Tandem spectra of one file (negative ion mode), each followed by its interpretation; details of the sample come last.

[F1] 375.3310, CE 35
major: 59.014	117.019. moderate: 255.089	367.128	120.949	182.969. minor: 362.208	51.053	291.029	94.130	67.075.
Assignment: Best ion formula, uncertain: C21H44NO4-. What was isolated is the M+1 isotope of that ion. The spectrum may be mixed. tR 184 s.

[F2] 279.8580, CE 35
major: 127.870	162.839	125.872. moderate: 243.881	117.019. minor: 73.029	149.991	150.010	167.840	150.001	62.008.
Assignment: Likely inorganic or metal-containing ion. tR 194 s.

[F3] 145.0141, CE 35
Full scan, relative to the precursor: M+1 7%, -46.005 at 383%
major: 59.013 [C2H3O2-]	101.024 [C4H5O3-]. moderate: 94.769	92.156	94.653	55.317.
Assignment: Ion formula C5H5O5-; adduct and structure open. tR 196 s.

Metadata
Organism: Vibrio cholerae
Acquired on: Thermo Fusion Orbitrap
Strain: N16961 background
Material: bacterial cells
Method: hilic neg
Sample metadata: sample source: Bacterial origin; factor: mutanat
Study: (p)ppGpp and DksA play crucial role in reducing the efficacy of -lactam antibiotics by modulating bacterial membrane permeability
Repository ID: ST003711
